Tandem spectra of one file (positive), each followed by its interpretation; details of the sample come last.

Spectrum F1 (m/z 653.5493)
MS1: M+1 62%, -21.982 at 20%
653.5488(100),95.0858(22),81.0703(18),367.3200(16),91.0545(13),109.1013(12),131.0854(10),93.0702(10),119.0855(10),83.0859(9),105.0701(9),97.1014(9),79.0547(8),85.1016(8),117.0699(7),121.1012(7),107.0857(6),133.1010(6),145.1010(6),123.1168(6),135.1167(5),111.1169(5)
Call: Ion formula probably C43H73O4+. Class: Glycerolipids. Retention time: 11.1 min. Energy setting: 25.
Peak formulas, by exact mass: m/z 79.0547 C6H7+ | m/z 81.0703 C6H9+ | m/z 83.0859 C6H11+ | m/z 85.1016 C6H13+ | m/z 91.0545 C7H7+ | m/z 93.0702 C7H9+ | m/z 95.0858 C7H11+ | m/z 97.1014 C7H13+ | m/z 105.0701 C8H9+ | m/z 107.0857 C8H11+ | m/z 109.1013 C8H13+ | m/z 111.1169 C8H15+ | m/z 117.0699 C9H9+ | m/z 119.0855 C9H11+ | m/z 121.1012 C9H13+ | m/z 123.1168 C9H15+ | m/z 131.0854 C10H11+ | m/z 133.1010 C10H13+ | m/z 135.1167 C10H15+ | m/z 145.1010 C11H13+ | m/z 367.3200 C23H43O3+ | m/z 653.5488 precursor

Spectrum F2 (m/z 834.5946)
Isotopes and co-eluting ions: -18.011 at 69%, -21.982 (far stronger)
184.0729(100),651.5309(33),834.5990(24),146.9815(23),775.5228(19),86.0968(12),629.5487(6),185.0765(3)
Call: Ion formula probably C46H86NNaO8P+. This ion alone may not settle the call. Retention time: 11.1 min. Energy setting: 25.
Peak formulas, by exact mass: m/z 86.0968 C5H12N+ | m/z 146.9815 C2H5NaO4P+ | m/z 775.5228 C43H77NaO8P+ (loss of C3H9N) | m/z 834.5990 precursor

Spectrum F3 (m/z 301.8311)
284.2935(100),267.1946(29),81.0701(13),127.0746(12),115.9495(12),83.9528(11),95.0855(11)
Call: By mass alone: 95.0855 C7H11+, 81.0701 C6H9+. Retention time: 11.1 min. Energy setting: 25.

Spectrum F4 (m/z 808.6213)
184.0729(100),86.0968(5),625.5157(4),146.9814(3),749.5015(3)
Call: Ion formula probably C47H87NO7P+. Retention time: 11.1 min. Energy setting: 25.
Peak formulas, by exact mass: m/z 86.0968 C5H12N+ | m/z 184.0729 C5H15NO4P+

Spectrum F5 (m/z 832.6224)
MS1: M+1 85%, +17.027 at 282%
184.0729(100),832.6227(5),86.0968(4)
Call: Likely formula C49H86NO7P ([M+H]+, ion C49H87NO7P+). Class: Glycerophospholipids. Retention time: 11.1 min. Energy setting: 25.
Peak formulas, by exact mass: m/z 184.0729 C5H15NO4P+ | m/z 832.6227 precursor

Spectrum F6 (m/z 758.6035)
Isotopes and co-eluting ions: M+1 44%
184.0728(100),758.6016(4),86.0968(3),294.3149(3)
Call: Likely formula C43H84NO7P ([M+H]+, ion C43H85NO7P+). Retention time: 11.2 min. Energy setting: 25.
Peak formulas, by exact mass: m/z 184.0728 C5H15NO4P+ | m/z 758.6016 precursor

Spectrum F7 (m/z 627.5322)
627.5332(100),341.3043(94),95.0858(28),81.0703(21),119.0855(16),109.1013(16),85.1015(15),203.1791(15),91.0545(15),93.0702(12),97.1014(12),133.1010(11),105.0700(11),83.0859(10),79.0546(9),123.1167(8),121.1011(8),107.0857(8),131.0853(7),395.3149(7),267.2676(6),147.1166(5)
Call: By mass alone: 147.1166 C11H15+, 133.1010 C10H13+, 131.0853 C10H11+, 123.1167 C9H15+, 121.1011 C9H13+, 119.0855 C9H11+, 109.1013 C8H13+, 107.0857 C8H11+, 105.0700 C8H9+, 97.1014 C7H13+, 95.0858 C7H11+, 93.0702 C7H9+, 91.0545 C7H7+, 85.1015 C6H13+, 83.0859 C6H11+, 81.0703 C6H9+, 79.0546 C6H7+. Retention time: 11.2 min. Energy setting: 25.

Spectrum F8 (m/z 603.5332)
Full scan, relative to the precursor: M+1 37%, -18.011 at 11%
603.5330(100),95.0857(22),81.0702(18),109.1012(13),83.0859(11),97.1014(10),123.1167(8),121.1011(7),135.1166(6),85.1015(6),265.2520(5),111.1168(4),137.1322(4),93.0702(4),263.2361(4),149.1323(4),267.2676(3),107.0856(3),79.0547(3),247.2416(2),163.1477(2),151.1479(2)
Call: Likely formula C39H72O5 ([M+H-H2O]+, ion C39H71O4+). Class: Glycerolipids. Retention time: 11.2 min. Energy setting: 25.
Peak formulas, by exact mass: m/z 79.0547 C6H7+ | m/z 81.0702 C6H9+ | m/z 83.0859 C6H11+ | m/z 85.1015 C6H13+ | m/z 93.0702 C7H9+ | m/z 95.0857 C7H11+ | m/z 97.1014 C7H13+ | m/z 107.0856 C8H11+ | m/z 109.1012 C8H13+ | m/z 111.1168 C8H15+ | m/z 121.1011 C9H13+ | m/z 123.1167 C9H15+ | m/z 135.1166 C10H15+ | m/z 137.1322 C10H17+ | m/z 149.1323 C11H17+ | m/z 151.1479 C11H19+ | m/z 163.1477 C12H19+ | m/z 247.2416 C18H31+ | m/z 263.2361 C18H31O+ | m/z 265.2520 C18H33O+ | m/z 267.2676 C18H35O+ | m/z 603.5330 precursor

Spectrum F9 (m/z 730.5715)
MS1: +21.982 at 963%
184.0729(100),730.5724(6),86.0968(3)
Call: Ion formula probably C41H81NO7P+. Retention time: 11.2 min. Energy setting: 25.
Peak formulas, by exact mass: m/z 184.0729 C5H15NO4P+ | m/z 730.5724 precursor

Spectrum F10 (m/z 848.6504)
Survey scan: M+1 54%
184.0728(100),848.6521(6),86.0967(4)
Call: Likely formula C50H90NO7P ([M+H]+, ion C50H91NO7P+). Retention time: 11.3 min. Energy setting: 25.
Peak formulas, by exact mass: m/z 184.0728 C5H15NO4P+ | m/z 848.6521 precursor

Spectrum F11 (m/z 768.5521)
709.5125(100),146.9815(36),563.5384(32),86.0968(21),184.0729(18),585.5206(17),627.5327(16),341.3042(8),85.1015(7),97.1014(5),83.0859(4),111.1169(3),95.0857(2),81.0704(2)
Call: Ion formula probably C43H79NO8P+. The spectrum may be mixed. Retention time: 11.3 min. Energy setting: 25.

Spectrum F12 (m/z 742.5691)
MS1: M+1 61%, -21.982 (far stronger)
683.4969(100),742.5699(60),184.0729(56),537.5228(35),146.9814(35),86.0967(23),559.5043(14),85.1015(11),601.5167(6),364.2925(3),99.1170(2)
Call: Ion formula probably C40H82NNaO7P+. A better scan would help confirm this. Retention time: 11.3 min. Energy setting: 25.
Peak formulas, by exact mass: m/z 85.1015 C6H13+ | m/z 86.0967 C5H12N+ | m/z 146.9814 C2H5NaO4P+ | m/z 537.5228 C35H69O3+ | m/z 683.4969 C37H73NaO7P+ (loss of C3H9N) | m/z 742.5699 precursor

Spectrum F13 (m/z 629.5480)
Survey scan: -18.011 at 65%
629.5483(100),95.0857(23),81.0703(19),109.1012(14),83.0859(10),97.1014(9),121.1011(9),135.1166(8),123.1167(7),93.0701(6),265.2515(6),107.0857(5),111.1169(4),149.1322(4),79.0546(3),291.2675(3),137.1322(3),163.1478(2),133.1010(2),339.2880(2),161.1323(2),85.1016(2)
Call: Ion formula probably C41H73O4+. Retention time: 11.3 min. Energy setting: 25.
Peak formulas, by exact mass: m/z 79.0546 C6H7+ | m/z 81.0703 C6H9+ | m/z 83.0859 C6H11+ | m/z 85.1016 C6H13+ | m/z 93.0701 C7H9+ | m/z 95.0857 C7H11+ | m/z 97.1014 C7H13+ | m/z 107.0857 C8H11+ | m/z 109.1012 C8H13+ | m/z 111.1169 C8H15+ | m/z 121.1011 C9H13+ | m/z 123.1167 C9H15+ | m/z 133.1010 C10H13+ | m/z 135.1166 C10H15+ | m/z 137.1322 C10H17+ | m/z 149.1322 C11H17+ | m/z 161.1323 C12H17+ | m/z 163.1478 C12H19+ | m/z 291.2675 C20H35O+ | m/z 629.5483 precursor

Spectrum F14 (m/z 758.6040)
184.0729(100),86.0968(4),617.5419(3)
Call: Ion formula probably C43H85NO7P+. Class: Glycerophospholipids. Retention time: 11.3 min. Energy setting: 25.
Peak formulas, by exact mass: m/z 184.0729 C5H15NO4P+

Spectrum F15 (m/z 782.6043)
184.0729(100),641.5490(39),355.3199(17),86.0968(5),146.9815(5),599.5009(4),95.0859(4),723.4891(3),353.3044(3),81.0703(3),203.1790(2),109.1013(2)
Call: Ion formula probably C45H85NO7P+. The spectrum may be mixed. Retention time: 11.3 min. Energy setting: 25.
Peak formulas, by exact mass: m/z 86.0968 C5H12N+ | m/z 184.0729 C5H15NO4P+ | m/z 355.3199 C22H43O3+ | m/z 641.5490 C42H73O4+

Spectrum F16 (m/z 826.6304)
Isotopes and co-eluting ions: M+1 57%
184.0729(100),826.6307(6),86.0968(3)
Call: Ion formula probably C47H89NO8P+. Retention time: 11.3 min. Energy setting: 25.
Peak formulas, by exact mass: m/z 184.0729 C5H15NO4P+ | m/z 826.6307 precursor

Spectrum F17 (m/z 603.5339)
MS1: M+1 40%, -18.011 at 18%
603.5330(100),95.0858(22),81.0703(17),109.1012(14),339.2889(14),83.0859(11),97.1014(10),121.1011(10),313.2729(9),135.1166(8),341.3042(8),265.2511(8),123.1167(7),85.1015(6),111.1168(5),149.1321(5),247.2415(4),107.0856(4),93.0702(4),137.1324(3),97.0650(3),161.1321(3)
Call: Likely formula C39H72O5 ([M+H-H2O]+, ion C39H71O4+). Class: Glycerolipids. Retention time: 11.3 min. Energy setting: 25.
Peak formulas, by exact mass: m/z 81.0703 C6H9+ | m/z 83.0859 C6H11+ | m/z 85.1015 C6H13+ | m/z 93.0702 C7H9+ | m/z 95.0858 C7H11+ | m/z 97.0650 C6H9O+ | m/z 97.1014 C7H13+ | m/z 107.0856 C8H11+ | m/z 109.1012 C8H13+ | m/z 111.1168 C8H15+ | m/z 121.1011 C9H13+ | m/z 123.1167 C9H15+ | m/z 135.1166 C10H15+ | m/z 137.1324 C10H17+ | m/z 149.1321 C11H17+ | m/z 161.1321 C12H17+ | m/z 247.2415 C18H31+ | m/z 313.2729 C19H37O3+ | m/z 339.2889 C21H39O3+ | m/z 341.3042 C21H41O3+ | m/z 603.5330 precursor

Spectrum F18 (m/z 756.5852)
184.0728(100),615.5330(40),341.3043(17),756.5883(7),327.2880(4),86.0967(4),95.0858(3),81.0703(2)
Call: Ion formula probably C43H83NO7P+. The spectrum may be mixed. Retention time: 11.3 min. Energy setting: 25.
Peak formulas, by exact mass: m/z 184.0728 C5H15NO4P+ | m/z 341.3043 C21H41O3+ | m/z 756.5883 precursor

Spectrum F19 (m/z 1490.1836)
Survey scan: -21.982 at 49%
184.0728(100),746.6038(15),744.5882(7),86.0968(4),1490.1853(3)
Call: Likely the lipid PC O-33:0 (C41H84NO7P, [2M+Na]+). This ion alone may not settle the call. Retention time: 11.3 min. Energy setting: 25.

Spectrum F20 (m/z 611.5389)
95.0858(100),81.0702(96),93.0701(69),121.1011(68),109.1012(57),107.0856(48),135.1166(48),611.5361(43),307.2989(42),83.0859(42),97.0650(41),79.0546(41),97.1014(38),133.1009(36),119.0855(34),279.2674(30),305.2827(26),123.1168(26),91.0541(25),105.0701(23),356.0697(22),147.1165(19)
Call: Ion formula probably C41H71O3+. Retention time: 11.3 min. Energy setting: 25.
Peak formulas, by exact mass: m/z 79.0546 C6H7+ | m/z 81.0702 C6H9+ | m/z 83.0859 C6H11+ | m/z 91.0541 C7H7+ | m/z 93.0701 C7H9+ | m/z 95.0858 C7H11+ | m/z 97.0650 C6H9O+ | m/z 97.1014 C7H13+ | m/z 105.0701 C8H9+ | m/z 107.0856 C8H11+ | m/z 109.1012 C8H13+ | m/z 119.0855 C9H11+ | m/z 121.1011 C9H13+ | m/z 123.1168 C9H15+ | m/z 133.1009 C10H13+ | m/z 135.1166 C10H15+ | m/z 147.1165 C11H15+ | m/z 307.2989 C21H39O+ | m/z 611.5361 precursor

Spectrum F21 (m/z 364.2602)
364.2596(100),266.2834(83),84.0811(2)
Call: Likely the lipid SPBP 18:0;O2 (C18H40NO5P, [M+H-H2O]+). Retention time: 11.3 min. Energy setting: 25.
Peak formulas, by exact mass: m/z 266.2834 C18H36N+ (loss of H3PO4) | m/z 364.2596 precursor

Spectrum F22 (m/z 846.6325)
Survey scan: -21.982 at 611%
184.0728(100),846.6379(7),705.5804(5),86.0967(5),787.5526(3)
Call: Likely formula C50H88NO7P ([M+H]+, ion C50H89NO7P+). A better scan would help confirm this. Retention time: 11.3 min. Energy setting: 25.
Peak formulas, by exact mass: m/z 86.0967 C5H12N+ | m/z 184.0728 C5H15NO4P+ | m/z 846.6379 precursor

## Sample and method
Sample origin: Homo sapiens
Acquired on: ABI Sciex 6600 TripleTOF
Study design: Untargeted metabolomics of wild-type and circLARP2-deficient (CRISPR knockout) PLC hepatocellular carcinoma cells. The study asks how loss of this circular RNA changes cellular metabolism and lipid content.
Sample metadata: genotype: circLARP2 knockout; material: Cultured cells; strain: PLC/PRF/5 (PLC) hepatocellular carcinoma cell line; chromatography: HILIC; ACQUITY UPLC BEH Amide (100 x 2.1mm,1.7um)
Dataset: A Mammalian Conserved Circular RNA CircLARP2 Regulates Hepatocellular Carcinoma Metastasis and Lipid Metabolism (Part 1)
